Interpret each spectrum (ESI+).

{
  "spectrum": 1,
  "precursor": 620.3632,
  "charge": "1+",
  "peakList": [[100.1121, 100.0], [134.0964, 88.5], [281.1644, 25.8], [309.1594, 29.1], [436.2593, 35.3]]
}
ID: Low-mass fragments fit 134.0964 C9H12N+, 100.1121 C6H14N+. RT 9.2 min.

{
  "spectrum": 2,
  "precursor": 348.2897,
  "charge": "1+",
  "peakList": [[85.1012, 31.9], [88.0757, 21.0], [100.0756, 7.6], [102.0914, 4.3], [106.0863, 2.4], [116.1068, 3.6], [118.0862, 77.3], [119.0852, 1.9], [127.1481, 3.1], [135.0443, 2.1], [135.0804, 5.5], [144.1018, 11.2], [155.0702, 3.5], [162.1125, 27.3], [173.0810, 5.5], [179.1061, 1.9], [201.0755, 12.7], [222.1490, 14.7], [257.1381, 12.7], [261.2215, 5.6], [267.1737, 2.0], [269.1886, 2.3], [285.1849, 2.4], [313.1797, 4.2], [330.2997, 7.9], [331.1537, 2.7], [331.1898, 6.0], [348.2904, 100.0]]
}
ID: Low-mass fragments fit 144.1018 C7H14NO2+, 135.0804 C9H11O+, 118.0862 C5H12NO2+, 102.0914 C5H12NO+, 100.0756 C5H10NO+, 88.0757 C4H10NO+, 85.1012 C6H13+. RT 9.4 min.

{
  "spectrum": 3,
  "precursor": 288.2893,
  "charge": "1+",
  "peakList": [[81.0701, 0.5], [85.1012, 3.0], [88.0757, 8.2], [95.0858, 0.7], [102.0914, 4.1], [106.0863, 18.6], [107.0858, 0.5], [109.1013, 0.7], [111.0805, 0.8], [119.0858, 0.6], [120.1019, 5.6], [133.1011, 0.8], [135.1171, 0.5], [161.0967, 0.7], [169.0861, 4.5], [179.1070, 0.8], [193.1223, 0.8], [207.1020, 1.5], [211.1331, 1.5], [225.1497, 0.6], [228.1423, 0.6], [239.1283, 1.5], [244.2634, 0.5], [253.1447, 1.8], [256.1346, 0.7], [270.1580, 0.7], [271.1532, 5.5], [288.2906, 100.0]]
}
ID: Low-mass fragments fit 120.1019 C5H14NO2+, 106.0863 C4H12NO2+, 102.0914 C5H12NO+, 88.0757 C4H10NO+, 85.1012 C6H13+. RT 8.8 min.

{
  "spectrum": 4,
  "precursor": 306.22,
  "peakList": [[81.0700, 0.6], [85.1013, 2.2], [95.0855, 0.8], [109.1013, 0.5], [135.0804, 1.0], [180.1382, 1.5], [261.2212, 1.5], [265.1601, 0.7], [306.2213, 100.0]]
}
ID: Low-mass fragments fit 109.1013 C8H13+, 95.0855 C7H11+, 85.1013 C6H13+, 81.0700 C6H9+. RT 9.5 min.

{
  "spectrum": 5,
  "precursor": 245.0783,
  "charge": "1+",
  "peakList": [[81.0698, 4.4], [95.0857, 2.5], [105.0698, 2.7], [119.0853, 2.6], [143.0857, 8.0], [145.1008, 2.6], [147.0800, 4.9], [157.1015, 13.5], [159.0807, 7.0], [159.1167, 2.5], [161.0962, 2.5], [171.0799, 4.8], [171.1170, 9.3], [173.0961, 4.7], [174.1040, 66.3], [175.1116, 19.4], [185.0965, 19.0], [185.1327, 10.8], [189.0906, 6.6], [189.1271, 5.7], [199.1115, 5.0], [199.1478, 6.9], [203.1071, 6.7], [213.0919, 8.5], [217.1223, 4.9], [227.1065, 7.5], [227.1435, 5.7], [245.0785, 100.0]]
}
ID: Low-mass fragments fit 147.0800 C10H11O+, 143.0857 C11H11+, 81.0698 C6H9+. RT 8.9 min.

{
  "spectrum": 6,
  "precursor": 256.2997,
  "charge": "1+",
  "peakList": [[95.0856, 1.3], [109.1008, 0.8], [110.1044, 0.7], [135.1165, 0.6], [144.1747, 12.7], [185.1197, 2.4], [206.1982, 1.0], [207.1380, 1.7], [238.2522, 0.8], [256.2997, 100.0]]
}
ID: Low-mass fragments fit 144.1747 C9H22N+. RT 9.5 min.

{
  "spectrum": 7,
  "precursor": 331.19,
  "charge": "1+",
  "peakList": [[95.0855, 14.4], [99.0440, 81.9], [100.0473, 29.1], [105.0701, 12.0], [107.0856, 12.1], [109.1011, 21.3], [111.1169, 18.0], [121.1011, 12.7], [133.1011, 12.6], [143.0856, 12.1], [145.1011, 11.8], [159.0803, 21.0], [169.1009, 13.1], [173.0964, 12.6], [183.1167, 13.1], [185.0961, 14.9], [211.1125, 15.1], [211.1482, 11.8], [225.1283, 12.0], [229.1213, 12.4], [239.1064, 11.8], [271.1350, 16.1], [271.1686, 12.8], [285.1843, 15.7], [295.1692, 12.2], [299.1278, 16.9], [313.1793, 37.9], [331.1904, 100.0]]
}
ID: Low-mass fragments fit 169.1009 C13H13+, 145.1011 C11H13+, 143.0856 C11H11+, 133.1011 C10H13+, 121.1011 C9H13+, 111.1169 C8H15+, 109.1011 C8H13+, 107.0856 C8H11+, 105.0701 C8H9+, 99.0440 C5H7O2+, 95.0855 C7H11+. RT 9.0 min.

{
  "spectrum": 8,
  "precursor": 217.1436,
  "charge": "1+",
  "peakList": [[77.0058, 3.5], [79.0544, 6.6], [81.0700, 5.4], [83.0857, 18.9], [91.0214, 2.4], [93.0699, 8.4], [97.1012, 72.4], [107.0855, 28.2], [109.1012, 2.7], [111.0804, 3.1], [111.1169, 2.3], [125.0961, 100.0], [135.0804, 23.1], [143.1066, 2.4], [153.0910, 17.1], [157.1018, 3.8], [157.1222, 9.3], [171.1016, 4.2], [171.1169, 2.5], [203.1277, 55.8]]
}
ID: Low-mass fragments fit 157.1222 C9H17O2+, 125.0961 C8H13O+, 97.1012 C7H13+, 83.0857 C6H11+, 81.0700 C6H9+. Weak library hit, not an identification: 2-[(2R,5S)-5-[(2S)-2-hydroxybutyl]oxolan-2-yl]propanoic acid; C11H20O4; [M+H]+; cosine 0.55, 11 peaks. RT 9.3 min.

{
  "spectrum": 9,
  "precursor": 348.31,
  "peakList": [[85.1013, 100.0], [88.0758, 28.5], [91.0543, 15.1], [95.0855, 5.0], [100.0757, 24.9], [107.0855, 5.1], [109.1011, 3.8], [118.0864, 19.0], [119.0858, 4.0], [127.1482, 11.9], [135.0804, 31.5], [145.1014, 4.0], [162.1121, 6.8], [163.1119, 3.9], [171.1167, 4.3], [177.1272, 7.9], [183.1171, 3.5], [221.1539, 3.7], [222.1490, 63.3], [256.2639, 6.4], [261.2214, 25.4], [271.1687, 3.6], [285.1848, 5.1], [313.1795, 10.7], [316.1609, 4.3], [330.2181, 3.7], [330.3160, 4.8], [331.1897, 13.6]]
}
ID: Low-mass fragments fit 162.1121 C7H16NO3+, 135.0804 C9H11O+, 127.1482 C9H19+, 118.0864 C5H12NO2+, 107.0855 C8H11+, 100.0757 C5H10NO+, 91.0543 C7H7+, 88.0758 C4H10NO+, 85.1013 C6H13+. RT 9.5 min.

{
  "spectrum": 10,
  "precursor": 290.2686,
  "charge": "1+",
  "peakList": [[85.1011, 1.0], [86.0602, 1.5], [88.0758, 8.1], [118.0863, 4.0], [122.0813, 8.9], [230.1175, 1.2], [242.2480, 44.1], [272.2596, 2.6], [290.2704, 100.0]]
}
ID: Low-mass fragments fit 122.0813 C4H12NO3+, 118.0863 C5H12NO2+, 88.0758 C4H10NO+. RT 8.9 min.

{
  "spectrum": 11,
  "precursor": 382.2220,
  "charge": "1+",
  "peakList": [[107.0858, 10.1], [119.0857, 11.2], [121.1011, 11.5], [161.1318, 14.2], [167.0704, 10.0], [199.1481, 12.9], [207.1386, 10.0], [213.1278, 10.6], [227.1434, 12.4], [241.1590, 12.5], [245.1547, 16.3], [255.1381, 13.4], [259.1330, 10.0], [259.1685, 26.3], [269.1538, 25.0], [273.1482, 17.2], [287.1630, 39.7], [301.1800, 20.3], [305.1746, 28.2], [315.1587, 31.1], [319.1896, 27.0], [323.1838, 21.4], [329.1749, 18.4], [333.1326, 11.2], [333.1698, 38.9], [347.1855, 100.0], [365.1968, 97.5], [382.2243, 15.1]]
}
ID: Low-mass fragments fit 167.0704 C9H11O3+, 121.1011 C9H13+, 119.0857 C9H11+, 107.0858 C8H11+. RT 8.9 min.

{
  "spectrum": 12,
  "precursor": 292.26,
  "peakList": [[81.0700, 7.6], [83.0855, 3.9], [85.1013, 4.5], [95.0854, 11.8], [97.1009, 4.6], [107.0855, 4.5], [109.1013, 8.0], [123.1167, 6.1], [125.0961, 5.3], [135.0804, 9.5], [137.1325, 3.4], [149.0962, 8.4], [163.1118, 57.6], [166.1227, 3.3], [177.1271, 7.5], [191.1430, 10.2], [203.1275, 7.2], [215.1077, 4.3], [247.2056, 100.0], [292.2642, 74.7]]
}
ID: Low-mass fragments fit 81.0700 C6H9+. RT 9.3 min.

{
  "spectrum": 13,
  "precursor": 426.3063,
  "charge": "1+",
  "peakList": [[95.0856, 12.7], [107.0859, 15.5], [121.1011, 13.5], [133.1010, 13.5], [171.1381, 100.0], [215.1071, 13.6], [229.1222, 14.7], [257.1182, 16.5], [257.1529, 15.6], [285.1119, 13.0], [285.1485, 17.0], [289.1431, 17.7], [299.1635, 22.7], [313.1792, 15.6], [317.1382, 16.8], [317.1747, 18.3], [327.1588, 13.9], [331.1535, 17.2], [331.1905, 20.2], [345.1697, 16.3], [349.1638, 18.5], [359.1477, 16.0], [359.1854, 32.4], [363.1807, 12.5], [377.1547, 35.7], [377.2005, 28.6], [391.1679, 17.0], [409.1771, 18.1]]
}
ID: Low-mass fragments fit 171.1381 C10H19O2+, 133.1010 C10H13+, 121.1011 C9H13+, 107.0859 C8H11+, 95.0856 C7H11+. RT 9.2 min.

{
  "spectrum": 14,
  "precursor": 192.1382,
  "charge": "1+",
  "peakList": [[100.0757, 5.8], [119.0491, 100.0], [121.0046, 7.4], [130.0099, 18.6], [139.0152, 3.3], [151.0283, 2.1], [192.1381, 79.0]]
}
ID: Low-mass fragments fit 100.0757 C5H10NO+. RT 8.9 min.

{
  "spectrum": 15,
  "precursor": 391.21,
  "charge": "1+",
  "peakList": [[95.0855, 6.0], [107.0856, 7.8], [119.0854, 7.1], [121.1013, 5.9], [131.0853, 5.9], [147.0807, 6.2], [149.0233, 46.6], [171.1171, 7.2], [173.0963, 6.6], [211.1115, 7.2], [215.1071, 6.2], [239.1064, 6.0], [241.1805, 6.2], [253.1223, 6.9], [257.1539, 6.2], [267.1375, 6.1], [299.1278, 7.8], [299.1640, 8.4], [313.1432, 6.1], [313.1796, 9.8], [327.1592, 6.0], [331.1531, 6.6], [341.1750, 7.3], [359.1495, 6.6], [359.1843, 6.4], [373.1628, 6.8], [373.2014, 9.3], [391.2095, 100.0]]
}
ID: Low-mass fragments fit 171.1171 C13H15+, 131.0853 C10H11+, 121.1013 C9H13+, 119.0854 C9H11+, 107.0856 C8H11+, 95.0855 C7H11+. RT 8.8 min.

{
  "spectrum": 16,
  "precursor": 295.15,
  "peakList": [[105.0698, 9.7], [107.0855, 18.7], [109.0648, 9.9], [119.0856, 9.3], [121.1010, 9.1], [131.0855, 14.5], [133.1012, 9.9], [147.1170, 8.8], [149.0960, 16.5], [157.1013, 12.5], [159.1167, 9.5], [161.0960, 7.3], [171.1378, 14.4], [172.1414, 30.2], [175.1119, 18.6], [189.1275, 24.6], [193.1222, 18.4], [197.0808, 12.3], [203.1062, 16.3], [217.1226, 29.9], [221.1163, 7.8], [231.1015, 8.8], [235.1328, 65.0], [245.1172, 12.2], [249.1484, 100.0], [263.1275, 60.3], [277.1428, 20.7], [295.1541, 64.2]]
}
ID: Low-mass fragments fit 171.1378 C10H19O2+, 159.1167 C12H15+, 157.1013 C12H13+, 133.1012 C10H13+, 131.0855 C10H11+, 121.1010 C9H13+, 119.0856 C9H11+, 109.0648 C7H9O+, 107.0855 C8H11+, 105.0698 C8H9+. RT 9.0 min.

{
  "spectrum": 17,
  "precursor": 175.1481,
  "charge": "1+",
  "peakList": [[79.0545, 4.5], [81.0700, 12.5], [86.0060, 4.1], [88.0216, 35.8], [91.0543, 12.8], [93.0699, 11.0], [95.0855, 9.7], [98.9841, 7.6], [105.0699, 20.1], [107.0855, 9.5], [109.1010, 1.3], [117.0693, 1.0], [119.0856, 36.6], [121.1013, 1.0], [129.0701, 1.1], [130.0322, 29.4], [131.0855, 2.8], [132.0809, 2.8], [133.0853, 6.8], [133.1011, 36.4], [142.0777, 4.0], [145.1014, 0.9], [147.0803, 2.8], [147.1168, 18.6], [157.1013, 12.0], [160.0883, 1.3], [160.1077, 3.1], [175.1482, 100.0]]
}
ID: Low-mass fragments fit 147.1168 C11H15+, 133.1011 C10H13+, 131.0855 C10H11+, 119.0856 C9H11+, 107.0855 C8H11+, 105.0699 C8H9+, 95.0855 C7H11+, 93.0699 C7H9+, 91.0543 C7H7+, 81.0700 C6H9+, 79.0545 C6H7+. RT 9.3 min.

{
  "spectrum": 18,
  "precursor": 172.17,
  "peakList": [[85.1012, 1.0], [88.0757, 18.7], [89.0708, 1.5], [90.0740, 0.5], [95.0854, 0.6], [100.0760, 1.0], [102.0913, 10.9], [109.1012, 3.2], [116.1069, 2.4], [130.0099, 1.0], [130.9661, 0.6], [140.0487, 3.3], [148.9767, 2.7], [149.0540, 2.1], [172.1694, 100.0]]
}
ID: Low-mass fragments fit 116.1069 C6H14NO+, 102.0913 C5H12NO+, 100.0760 C5H10NO+, 88.0757 C4H10NO+, 85.1012 C6H13+. RT 9.0 min.

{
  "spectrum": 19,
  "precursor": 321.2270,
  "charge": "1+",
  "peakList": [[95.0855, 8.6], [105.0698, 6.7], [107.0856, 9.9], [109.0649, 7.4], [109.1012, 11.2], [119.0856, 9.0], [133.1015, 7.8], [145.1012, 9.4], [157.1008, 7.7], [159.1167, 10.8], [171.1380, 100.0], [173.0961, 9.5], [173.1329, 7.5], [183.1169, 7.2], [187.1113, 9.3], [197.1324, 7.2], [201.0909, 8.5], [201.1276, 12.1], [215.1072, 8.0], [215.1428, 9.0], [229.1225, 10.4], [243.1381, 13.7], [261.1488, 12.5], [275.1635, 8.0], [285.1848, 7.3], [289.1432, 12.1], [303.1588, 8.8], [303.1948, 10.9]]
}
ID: Low-mass fragments fit 173.1329 C13H17+, 171.1380 C10H19O2+, 133.1015 C10H13+, 119.0856 C9H11+, 109.1012 C8H13+, 109.0649 C7H9O+, 107.0856 C8H11+, 105.0698 C8H9+, 95.0855 C7H11+. RT 9.1 min.

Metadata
Source given for the study: environmental samples
Instrument: Q Exactive
Material: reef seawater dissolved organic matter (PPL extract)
Extract: solid-phase extraction (PPL)
Setting: coral reef, Moorea
Study: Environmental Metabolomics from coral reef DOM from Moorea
